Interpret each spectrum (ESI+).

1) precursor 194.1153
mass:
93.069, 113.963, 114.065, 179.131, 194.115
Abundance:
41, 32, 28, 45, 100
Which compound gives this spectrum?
The ion is C9H17NNaO2+. This ion alone may not settle the call. Observed at 2.3 min.

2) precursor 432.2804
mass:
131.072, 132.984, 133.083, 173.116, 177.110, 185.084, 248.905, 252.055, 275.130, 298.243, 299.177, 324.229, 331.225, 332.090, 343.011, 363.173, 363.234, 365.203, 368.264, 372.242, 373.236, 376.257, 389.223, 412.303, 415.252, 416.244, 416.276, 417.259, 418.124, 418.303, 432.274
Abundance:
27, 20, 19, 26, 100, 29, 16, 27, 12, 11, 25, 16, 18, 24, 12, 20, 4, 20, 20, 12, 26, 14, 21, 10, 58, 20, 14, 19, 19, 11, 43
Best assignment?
Best ion formula, uncertain: C18H42NO10+. This spectrum alone may not be enough to confirm it. Some main peaks are unassigned, so the spectrum may be mixed. Observed at 2.0 min.

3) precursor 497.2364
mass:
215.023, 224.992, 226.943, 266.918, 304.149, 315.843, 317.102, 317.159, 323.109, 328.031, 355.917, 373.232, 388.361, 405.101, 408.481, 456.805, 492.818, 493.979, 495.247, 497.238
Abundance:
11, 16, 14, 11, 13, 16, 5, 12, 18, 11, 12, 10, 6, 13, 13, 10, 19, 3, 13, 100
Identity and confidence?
The ion is C20H42KO11+. This ion alone may not settle the call. Observed at 2.8 min.

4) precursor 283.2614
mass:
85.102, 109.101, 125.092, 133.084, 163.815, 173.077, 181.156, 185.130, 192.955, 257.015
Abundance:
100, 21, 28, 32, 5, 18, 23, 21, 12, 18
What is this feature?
Low-mass fragments fit 109.101 C8H13+. Observed at 1.8 min.

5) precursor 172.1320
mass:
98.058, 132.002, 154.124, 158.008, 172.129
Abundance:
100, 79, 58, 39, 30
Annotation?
The ion is C9H18NO2+. This scan alone may not settle the call. Some main peaks are unassigned, so the spectrum may be mixed. Observed at 2.3 min.

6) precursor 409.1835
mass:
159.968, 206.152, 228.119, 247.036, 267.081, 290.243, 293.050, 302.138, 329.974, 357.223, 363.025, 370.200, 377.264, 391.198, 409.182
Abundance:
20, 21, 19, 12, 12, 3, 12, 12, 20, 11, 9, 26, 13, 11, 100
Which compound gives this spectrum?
The ion is C16H34KO9+. This ion alone may not settle the call. Observed at 2.5 min.

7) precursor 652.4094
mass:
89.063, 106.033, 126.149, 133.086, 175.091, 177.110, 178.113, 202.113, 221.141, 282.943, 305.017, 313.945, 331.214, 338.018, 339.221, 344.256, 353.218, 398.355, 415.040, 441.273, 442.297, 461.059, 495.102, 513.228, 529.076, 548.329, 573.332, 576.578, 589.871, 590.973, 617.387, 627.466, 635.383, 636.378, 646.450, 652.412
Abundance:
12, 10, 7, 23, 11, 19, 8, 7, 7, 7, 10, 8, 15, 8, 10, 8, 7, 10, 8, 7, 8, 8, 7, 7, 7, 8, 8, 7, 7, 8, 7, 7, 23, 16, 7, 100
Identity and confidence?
Best ion formula, uncertain: C28H62NO15+. Observed at 2.9 min.

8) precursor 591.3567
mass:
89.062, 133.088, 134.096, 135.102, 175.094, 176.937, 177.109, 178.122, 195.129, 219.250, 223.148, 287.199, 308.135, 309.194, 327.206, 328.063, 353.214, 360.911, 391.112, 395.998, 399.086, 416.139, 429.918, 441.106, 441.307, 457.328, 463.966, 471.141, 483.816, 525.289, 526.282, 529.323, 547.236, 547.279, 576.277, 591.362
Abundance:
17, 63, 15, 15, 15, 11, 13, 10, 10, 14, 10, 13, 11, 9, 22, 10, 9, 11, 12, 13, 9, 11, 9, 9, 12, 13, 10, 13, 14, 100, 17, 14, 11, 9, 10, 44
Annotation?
Best ion formula, uncertain: C26H55O14+. This scan alone may not settle the call. Some main peaks are unassigned, so the spectrum may be mixed. Observed at 2.9 min.

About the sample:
Study organism: Homo sapiens
Acquired on: maXis
Study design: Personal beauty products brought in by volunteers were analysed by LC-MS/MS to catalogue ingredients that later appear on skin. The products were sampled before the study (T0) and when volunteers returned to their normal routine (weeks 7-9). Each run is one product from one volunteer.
Material: personal beauty product
Method: UPLC-Q-TOF maXis positive mode
Data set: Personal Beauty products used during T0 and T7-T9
